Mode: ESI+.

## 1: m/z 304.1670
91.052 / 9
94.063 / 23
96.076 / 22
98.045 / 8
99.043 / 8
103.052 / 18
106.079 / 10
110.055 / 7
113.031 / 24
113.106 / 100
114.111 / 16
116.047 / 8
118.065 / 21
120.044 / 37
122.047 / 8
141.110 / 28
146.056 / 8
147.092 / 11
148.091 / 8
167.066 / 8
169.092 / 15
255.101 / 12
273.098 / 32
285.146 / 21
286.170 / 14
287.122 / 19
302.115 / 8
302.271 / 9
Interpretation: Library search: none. No formula scored well. Small ions: 118.065 C8H8N+, 113.106 C6H13N2+. Retention 682 s.

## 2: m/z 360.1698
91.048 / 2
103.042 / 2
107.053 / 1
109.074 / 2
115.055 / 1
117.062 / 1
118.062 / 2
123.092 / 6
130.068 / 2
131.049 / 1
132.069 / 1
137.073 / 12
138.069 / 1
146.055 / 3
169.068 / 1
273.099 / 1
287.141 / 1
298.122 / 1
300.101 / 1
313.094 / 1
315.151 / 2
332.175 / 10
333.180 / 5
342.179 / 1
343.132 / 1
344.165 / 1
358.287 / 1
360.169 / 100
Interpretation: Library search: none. No formula scored well. Mass differences fit CO to 332.175. Small ions: 123.092 C7H11N2+. Retention 694 s.

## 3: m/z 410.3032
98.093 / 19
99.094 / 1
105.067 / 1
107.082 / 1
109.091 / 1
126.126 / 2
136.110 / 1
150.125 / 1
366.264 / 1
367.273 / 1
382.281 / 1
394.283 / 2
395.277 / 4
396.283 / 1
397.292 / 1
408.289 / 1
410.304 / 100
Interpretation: Likely formula C27H39NO2 ([M+H]+, ion C27H40NO2+). Retention 703 s.

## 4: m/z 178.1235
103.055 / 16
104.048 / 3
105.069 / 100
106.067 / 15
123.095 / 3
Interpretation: Ion formula C11H16NO+; adduct and structure open. This scan alone may not settle the call. Estimated probability 0.95. Retention 709 s.

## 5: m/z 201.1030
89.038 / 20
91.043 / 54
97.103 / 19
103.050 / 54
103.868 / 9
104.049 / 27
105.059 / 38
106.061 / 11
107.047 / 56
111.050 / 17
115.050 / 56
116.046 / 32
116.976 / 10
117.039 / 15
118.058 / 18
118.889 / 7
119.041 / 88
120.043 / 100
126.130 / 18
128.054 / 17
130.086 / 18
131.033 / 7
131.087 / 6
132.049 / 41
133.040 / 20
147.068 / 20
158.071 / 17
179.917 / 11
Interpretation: Best ion formula, uncertain: C12H13N2O+. Much of the strong signal is not assigned to this ion. Retention 714 s.

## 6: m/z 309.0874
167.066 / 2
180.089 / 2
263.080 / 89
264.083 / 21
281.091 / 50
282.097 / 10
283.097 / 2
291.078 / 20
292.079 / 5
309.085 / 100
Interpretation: [M+H]+ of C17H12N2O4, probably Flazin, O=C(O)c1cc2c([nH]c3ccccc32)c(-c2ccc(CO)o2)n1. Estimated probability 0.74. Retention 718 s.
Chance of each structure for C17H12N2O4 [M+H]+: Flazin, O=C(O)c1cc2c([nH]c3ccccc32)c(-c2ccc(CO)o2)n1: 74%; none of these: 26%

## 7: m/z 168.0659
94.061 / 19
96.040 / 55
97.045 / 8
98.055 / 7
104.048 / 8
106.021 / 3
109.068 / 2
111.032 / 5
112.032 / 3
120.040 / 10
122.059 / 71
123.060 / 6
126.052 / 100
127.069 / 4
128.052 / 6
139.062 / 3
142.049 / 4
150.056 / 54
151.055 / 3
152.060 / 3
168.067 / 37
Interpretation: Best ion formula, uncertain: C8H10NO3+. Much of the strong signal is not assigned to this ion. Retention 720 s.

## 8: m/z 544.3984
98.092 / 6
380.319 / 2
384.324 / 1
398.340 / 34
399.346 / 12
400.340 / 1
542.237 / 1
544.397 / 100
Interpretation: Best ion formula, uncertain: C33H54NO5+. Estimated probability 0.68. Retention 722 s.
Chance of each structure for C33H53NO5 [M+H]+: CC1CCC2C(C)C3CCC4C(CC5C4CC(O)C4CC(OC(=O)CCCCC(=O)O)CCC45C)C3CN2C1 (in silico): 11%; CC1CCC2C(C)C3C(CC4C5CC=C6CC(OC7OC(C)C(O)C(O)C7O)CCC6(C)C5CCC43C)N2C1 (in silico): 3%; none of these: 86%

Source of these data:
Organism: Bacteria (unidentified marine isolate)
Acquired on: micrOTOF-Q II
Study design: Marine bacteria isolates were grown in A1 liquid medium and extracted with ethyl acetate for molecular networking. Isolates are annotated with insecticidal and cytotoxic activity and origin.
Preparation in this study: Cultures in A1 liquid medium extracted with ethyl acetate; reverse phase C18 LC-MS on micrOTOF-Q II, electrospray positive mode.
Extract: ethyl acetate
Insecticidal activity class: C
Medium: A1 liquid medium
Material: bacterial culture extract
Method: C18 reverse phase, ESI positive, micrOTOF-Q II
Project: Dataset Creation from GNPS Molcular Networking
